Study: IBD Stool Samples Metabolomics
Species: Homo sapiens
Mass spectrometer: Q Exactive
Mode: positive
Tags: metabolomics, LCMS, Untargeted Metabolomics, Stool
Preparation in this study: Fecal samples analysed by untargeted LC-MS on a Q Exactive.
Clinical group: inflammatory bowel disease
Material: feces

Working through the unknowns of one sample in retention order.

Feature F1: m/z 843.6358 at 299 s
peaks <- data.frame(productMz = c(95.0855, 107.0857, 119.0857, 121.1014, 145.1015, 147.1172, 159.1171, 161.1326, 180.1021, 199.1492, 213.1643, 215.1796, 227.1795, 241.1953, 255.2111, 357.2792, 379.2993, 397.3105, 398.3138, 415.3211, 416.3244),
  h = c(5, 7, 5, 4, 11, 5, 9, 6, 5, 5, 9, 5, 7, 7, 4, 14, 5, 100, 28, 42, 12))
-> Low-mass fragments fit 161.1326 C12H17+, 159.1171 C12H15+, 147.1172 C11H15+, 145.1015 C11H13+, 119.0857 C9H11+, 107.0857 C8H11+, 95.0855 C7H11+.

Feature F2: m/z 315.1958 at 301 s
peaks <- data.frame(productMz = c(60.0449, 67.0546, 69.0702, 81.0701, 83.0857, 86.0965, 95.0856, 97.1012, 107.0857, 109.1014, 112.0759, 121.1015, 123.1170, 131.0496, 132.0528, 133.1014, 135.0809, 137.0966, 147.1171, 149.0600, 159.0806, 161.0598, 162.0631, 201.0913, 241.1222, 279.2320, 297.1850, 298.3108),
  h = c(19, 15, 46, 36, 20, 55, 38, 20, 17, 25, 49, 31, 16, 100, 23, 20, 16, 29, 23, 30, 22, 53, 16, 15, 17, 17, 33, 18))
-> Neutral losses: H2O to 297.1850. Low-mass fragments fit 147.1171 C11H15+, 137.0966 C9H13O+, 135.0809 C9H11O+, 133.1014 C10H13+, 123.1170 C9H15+, 121.1015 C9H13+, 112.0759 C6H10NO+, 109.1014 C8H13+, 107.0857 C8H11+, 97.1012 C7H13+, 95.0856 C7H11+, 86.0965 C5H12N+, 83.0857 C6H11+, 81.0701 C6H9+, 69.0702 C5H9+, 67.0546 C5H7+, 60.0449 C2H6NO+.

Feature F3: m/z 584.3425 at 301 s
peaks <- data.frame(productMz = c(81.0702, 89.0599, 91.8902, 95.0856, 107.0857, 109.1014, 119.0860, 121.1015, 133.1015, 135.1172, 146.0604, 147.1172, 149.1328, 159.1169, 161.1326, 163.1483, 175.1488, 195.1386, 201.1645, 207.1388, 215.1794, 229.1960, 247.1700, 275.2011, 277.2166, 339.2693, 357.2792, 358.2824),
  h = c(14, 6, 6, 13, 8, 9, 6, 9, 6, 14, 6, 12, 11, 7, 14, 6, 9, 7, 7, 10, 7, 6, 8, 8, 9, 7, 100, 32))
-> Low-mass fragments fit 163.1483 C12H19+, 161.1326 C12H17+, 159.1169 C12H15+, 149.1328 C11H17+, 147.1172 C11H15+, 135.1172 C10H15+, 133.1015 C10H13+, 121.1015 C9H13+, 119.0860 C9H11+, 109.1014 C8H13+, 107.0857 C8H11+, 95.0856 C7H11+, 89.0599 C4H9O2+, 81.0702 C6H9+.

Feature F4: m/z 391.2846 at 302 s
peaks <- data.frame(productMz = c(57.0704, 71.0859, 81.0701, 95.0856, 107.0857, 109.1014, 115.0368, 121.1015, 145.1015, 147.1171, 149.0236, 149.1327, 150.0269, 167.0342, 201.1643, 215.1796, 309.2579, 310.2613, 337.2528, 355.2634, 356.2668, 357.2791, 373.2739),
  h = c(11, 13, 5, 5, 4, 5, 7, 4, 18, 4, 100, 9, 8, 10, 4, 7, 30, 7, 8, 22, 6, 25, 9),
  ann = c("C4H9+", "C5H11+", "C6H9+", "C7H11+", "C8H11+", "C8H13+", NA, "C9H13+", "C11H13+", "C11H15+", "C8H5O3+", "C11H17+", NA, "C8H7O4+", "C15H21+", "C16H23+", "C23H33+ loss of CH6O4", NA, "C24H33O+ loss of 3 H2O", "C24H35O2+ loss of 2 H2O", NA, NA, "C24H37O3+ loss of H2O"))
-> Likely 12-Ketolithocholic acid, CC(CCC(=O)O)C1CCC2C3CCC4CC(O)CCC4(C)C3CC(=O)C12C or a close isomer (C24H38O4, [M+H]+).
Possible structures for C24H38O4 [M+H]+ (probability): 12-Ketolithocholic acid, CC(CCC(=O)O)C1CCC2C3CCC4CC(O)CCC4(C)C3CC(=O)C12C: 28% | 3beta-Hydroxy-11-oxo-5beta-cholan-24-oic Acid, CC(CCC(=O)O)C1CCC2C3CCC4CC(O)CCC4(C)C3C(=O)CC12C: 12% | 3alpha,7beta-Dihydroxy-5beta-chol-22-en-24-oic Acid, CC(C=CC(=O)O)C1CCC2C3C(O)CC4CC(O)CCC4(C)C3CCC12C: 6% | 7beta-Hydroxy-12-oxo-5beta-cholan-24-oic Acid, CC(CCC(=O)O)C1CCC2C3C(O)CC4CCCCC4(C)C3CC(=O)C12C: 5% | other: 49%

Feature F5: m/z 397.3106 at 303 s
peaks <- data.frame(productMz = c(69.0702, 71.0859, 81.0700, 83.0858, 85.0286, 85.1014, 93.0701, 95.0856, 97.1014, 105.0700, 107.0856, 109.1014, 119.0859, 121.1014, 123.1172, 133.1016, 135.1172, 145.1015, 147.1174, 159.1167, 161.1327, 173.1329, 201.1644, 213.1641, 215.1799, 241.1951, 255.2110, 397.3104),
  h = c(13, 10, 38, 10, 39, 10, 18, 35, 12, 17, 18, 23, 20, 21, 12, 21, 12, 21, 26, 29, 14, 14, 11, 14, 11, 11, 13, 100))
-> Low-mass fragments fit 173.1329 C13H17+, 161.1327 C12H17+, 159.1167 C12H15+, 147.1174 C11H15+, 145.1015 C11H13+, 135.1172 C10H15+, 133.1016 C10H13+, 123.1172 C9H15+, 121.1014 C9H13+, 119.0859 C9H11+, 109.1014 C8H13+, 107.0856 C8H11+, 105.0700 C8H9+, 97.1014 C7H13+, 95.0856 C7H11+, 93.0701 C7H9+, 85.1014 C6H13+, 85.0286 C4H5O2+, 83.0858 C6H11+, 81.0700 C6H9+, 71.0859 C5H11+, 69.0702 C5H9+.

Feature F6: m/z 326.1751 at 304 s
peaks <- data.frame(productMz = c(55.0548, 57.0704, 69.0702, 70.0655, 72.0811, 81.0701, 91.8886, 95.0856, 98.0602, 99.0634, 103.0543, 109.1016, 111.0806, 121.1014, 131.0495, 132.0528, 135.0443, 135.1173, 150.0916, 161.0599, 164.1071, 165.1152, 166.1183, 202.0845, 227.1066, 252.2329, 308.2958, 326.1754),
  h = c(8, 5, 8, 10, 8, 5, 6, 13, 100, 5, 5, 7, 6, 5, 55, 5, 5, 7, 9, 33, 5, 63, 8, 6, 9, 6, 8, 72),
  ann = c("C4H7+", "C4H9+", "C5H9+", "C4H8N+", "C4H10N+", "C6H9+", NA, "C7H11+", "C5H8NO+", NA, "C8H7+", "C8H13+", "C7H11O+", "C9H13+", "C9H7O+", NA, "C8H7O2+", "C10H15+", "C9H12NO+", "C10H9O2+", "C10H14NO+", "C10H15NO+•", NA, NA, "C15H15O2+ loss of C5H9NO", NA, NA, "C20H24NO3+ precursor"))
-> Tentatively O=C(C=CC=CCCC=Cc1ccc2c(c1)OCO2)N1CCCC1 (C20H23NO3, [M+H]+). Class: Benzodioxoles.
Possible structures for C20H23NO3 [M+H]+ (probability): O=C(C=CC=CCCC=Cc1ccc2c(c1)OCO2)N1CCCC1: 69% | other: 31%

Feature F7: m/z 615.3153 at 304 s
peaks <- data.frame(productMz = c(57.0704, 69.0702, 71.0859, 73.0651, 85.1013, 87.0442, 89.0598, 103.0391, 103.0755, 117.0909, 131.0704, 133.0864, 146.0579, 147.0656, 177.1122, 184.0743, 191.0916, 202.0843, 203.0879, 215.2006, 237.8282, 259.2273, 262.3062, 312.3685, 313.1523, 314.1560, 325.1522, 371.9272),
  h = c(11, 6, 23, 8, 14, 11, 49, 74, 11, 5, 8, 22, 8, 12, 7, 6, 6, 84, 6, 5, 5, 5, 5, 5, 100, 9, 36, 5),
  ann = c("C4H9+", "C5H9+", "C5H11+", "C4H9O+", "C6H13+", "C4H7O2+", NA, "C4H7O3+", "C5H11O2+", "C6H13O2+", "C6H11O3+", NA, "C7H9NNaO+", "C6H11O4+", NA, "C10H11NNaO+", NA, "C10H13NNaO2+", NA, "C13H27O2+", NA, "C15H31O3+", NA, NA, NA, NA, NA, NA))
-> Tentatively Urobilinogen, CCC1=C(C)C(Cc2[nH]c(Cc3[nH]c(CC4NC(=O)C(C)=C4CC)c(C)c3CCC(=O)O)c(CCC(=O)O)c2C)NC1=O (C33H44N4O6, [M+Na]+). Class: Tetrapyrroles and derivatives. A better scan would help confirm this.
Possible structures for C33H44N4O6 [M+Na]+ (probability): Urobilinogen, CCC1=C(C)C(Cc2[nH]c(Cc3[nH]c(CC4NC(=O)C(C)=C4CC)c(C)c3CCC(=O)O)c(CCC(=O)O)c2C)NC1=O: 65% | CCC1=C(C)C(Cc2[nH]c(Cc3[nH]c(CC4NC(=O)C(CC)=C4C)c(C)c3CCC(=O)O)c(CCC(=O)O)c2C)NC1=O: 6% | other: 29%

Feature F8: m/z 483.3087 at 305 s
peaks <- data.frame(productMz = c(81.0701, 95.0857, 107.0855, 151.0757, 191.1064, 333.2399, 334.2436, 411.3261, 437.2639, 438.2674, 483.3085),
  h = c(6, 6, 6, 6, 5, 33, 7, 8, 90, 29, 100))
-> Tentative composition C28H44NaO5+. A better scan would help confirm this.

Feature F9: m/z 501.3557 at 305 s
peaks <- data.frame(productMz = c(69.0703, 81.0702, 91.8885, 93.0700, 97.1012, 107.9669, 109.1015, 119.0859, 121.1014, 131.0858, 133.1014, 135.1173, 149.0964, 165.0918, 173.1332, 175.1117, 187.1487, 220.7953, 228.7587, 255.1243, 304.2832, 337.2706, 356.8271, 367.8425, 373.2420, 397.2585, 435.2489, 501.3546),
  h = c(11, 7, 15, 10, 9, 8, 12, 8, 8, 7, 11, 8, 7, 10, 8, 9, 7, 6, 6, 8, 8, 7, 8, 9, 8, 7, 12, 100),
  ann = c("C5H9+", "C6H9+", NA, "C7H9+", "C7H13+", NA, "C8H13+", "C9H11+", "C9H13+", "C10H11+", "C10H13+", "C10H15+", "C10H13O+", "C10H13O2+", "C13H17+", "C12H15O+", "C14H19+", NA, NA, NA, NA, NA, NA, NA, NA, NA, NA, "C29H50NaO5+ precursor"))
-> Ion C29H50NaO5+, likely [M+Na]+ of C29H50O5; structure open. Another ion of the same compound would help confirm this.

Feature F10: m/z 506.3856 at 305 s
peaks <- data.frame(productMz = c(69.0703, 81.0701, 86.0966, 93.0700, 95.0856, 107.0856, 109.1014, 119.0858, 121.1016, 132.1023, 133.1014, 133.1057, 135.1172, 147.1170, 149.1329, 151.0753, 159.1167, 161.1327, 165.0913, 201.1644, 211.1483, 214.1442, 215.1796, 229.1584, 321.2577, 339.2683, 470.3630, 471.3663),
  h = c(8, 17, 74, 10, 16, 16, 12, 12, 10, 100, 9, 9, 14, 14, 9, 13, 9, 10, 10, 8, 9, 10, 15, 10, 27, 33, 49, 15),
  ann = c("C5H9+", "C6H9+", "C5H12N+", "C7H9+", "C7H11+", "C8H11+", "C8H13+", "C9H11+", "C9H13+", "C6H14NO2+", "C10H13+", NA, "C10H15+", "C11H15+", "C11H17+", "C9H11O2+", "C12H15+", "C12H17+", "C10H13O2+", "C15H21+", "C16H19+", "C11H20NO3+", "C16H23+", "C16H21O+", NA, NA, "C30H48NO3+ loss of 2 H2O", NA))
-> Likely leucinodeoxycholic acid, CC(C)CC(NC(=O)CCC(C)C1CCC2C3CCC4CC(O)CCC4(C)C3CC(O)C12C)C(=O)O or a close isomer (C30H51NO5, [M+H]+). Class: Steroids and steroid derivatives.
Possible structures for C30H51NO5 [M+H]+ (probability): leucinodeoxycholic acid, CC(C)CC(NC(=O)CCC(C)C1CCC2C3CCC4CC(O)CCC4(C)C3CC(O)C12C)C(=O)O: 72% | Ile-DCA, CCC(C)C(NC(=O)CCC(C)C1CCC2C3CCC4CC(O)CCC4(C)C3CC(O)C12C)C(=O)O: 3% | other: 25%

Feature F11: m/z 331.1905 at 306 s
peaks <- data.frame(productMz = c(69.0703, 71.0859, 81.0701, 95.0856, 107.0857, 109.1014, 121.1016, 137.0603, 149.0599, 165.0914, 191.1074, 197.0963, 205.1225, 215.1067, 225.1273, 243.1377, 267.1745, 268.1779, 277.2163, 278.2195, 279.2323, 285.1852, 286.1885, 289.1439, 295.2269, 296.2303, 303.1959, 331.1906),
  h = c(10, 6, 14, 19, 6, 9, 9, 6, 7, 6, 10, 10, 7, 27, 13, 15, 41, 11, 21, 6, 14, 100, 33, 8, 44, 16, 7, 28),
  ann = c("C5H9+", "C5H11+", "C6H9+", "C7H11+", "C8H11+", "C8H13+", "C9H13+", "C8H9O2+", "C9H9O2+", "C10H13O2+", "C12H15O2+", "C14H13O+", "C13H17O2+", "C14H15O2+", "C16H17O+", "C16H19O2+ loss of C4H8O2", "C19H23O+ loss of CH2O2 + H2O", NA, NA, NA, NA, "C19H25O2+ loss of CH2O2", NA, "C17H21O4+ loss of C3H6", NA, NA, "C19H27O3+ loss of CO", "C20H27O4+ precursor"))
-> [M+H]+ of C20H26O4; a weak lead is Carnosol, CC(C)c1cc2c(c(O)c1O)C13CCCC(C)(C)C1CC2OC3=O or something close to it.
Possible structures for C20H26O4 [M+H]+ (probability): Carnosol, CC(C)c1cc2c(c(O)c1O)C13CCCC(C)(C)C1CC2OC3=O: 35% | CC(C)c1cc(O)c2c(c1O)C1CC3C(C)(C)CCCC23C(=O)O1: 15% | CC(C)c1cc2c(c(O)c1O)C1(C(=O)O)CCCC3(C)CC31CC2: 6% | CC(C)c1cc2c(c(O)c1O)C1C3CCC(C)(C)C1CC2OC3=O: 5% | CC(C)C1=CC(=O)C2=C(CCC3C(C)(C)CCCC23C(=O)O)C1=O: 3% | other: 36%

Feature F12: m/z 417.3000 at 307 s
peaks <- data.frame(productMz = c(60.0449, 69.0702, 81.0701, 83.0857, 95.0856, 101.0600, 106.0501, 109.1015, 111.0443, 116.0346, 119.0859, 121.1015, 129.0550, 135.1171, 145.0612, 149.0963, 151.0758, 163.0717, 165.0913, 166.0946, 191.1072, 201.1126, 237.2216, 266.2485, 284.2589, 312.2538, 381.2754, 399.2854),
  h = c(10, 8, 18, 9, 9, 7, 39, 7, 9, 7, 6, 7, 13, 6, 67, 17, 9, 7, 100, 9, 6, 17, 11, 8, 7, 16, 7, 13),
  ann = c(NA, "C5H9+", "C6H9+", "C6H11+", "C7H11+", "C5H9O2+", NA, "C8H13+", "C6H7O2+", NA, "C9H11+", "C9H13+", "C6H9O3+", "C10H15+", NA, "C10H13O+", "C9H11O2+", NA, "C10H13O2+", NA, "C12H15O2+", "C10H17O4+", "C16H29O+", NA, NA, NA, NA, NA))
-> The ion is C26H41O4+. A better scan would help confirm this.

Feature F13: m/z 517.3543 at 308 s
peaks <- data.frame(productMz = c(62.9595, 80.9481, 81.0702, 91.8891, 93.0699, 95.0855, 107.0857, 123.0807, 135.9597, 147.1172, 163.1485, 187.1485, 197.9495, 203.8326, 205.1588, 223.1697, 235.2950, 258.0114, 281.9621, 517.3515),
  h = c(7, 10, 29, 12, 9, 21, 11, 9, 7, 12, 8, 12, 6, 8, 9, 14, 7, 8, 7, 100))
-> Candidate ion formulas, none certain: C31H49O6+ (58% of fragment height). Low-mass fragments fit 163.1485 C12H19+, 147.1172 C11H15+, 123.0807 C8H11O+, 107.0857 C8H11+, 95.0855 C7H11+, 93.0699 C7H9+, 81.0702 C6H9+.

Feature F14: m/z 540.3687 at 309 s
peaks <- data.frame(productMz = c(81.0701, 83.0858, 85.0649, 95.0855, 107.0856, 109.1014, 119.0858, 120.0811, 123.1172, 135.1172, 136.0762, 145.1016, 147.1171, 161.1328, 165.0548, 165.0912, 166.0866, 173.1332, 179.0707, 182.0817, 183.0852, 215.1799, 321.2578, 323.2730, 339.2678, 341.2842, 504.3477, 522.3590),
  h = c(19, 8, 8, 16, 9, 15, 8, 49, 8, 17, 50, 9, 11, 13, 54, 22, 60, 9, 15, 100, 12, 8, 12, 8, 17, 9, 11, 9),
  ann = c("C6H9+", "C6H11+", "C5H9O+", "C7H11+", "C8H11+", "C8H13+", "C9H11+", "C8H10N+", "C9H15+", "C10H15+", "C8H10NO+", "C11H13+", "C11H15+", "C12H17+", "C9H9O3+", "C10H13O2+", "C9H12NO2+", "C13H17+", "C10H11O3+", "C9H12NO3+", NA, "C16H23+", "C24H33+", "C24H35+", "C24H35O+", "C24H37O+", "C33H46NO3+ loss of 2 H2O", "C33H48NO4+ loss of H2O"))
-> [M+H]+ of C33H49NO5; a weak lead is tyrosinolithocholic acid, CC(CCC(=O)NC(Cc1ccc(O)cc1)C(=O)O)C1CCC2C3CCC4CC(O)CCC4(C)C3CCC12C or something close to it. Class: Steroids and steroid derivatives.
Possible structures for C33H49NO5 [M+H]+ (probability): tyrosinolithocholic acid, CC(CCC(=O)NC(Cc1ccc(O)cc1)C(=O)O)C1CCC2C3CCC4CC(O)CCC4(C)C3CCC12C: 32% | CC(CCC(=O)NC(Cc1ccc(O)cc1)C(=O)O)C1CCC2C3C(O)CC4CCCCC4(C)C3CCC12C (in silico): 4% | other: 64%

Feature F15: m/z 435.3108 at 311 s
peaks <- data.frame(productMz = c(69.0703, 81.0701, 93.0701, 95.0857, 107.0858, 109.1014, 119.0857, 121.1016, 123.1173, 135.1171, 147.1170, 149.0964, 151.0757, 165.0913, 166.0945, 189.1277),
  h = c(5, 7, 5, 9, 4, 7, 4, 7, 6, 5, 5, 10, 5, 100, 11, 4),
  ann = c("C5H9+", "C6H9+", "C7H9+", "C7H11+", "C8H11+", "C8H13+", "C9H11+", "C9H13+", "C9H15+", "C10H15+", "C11H15+", "C10H13O+", "C9H11O2+", "C10H13O2+", NA, "C13H17O+"))
-> Ion C26H43O5+, likely [M+H]+ of C26H42O5; structure open.
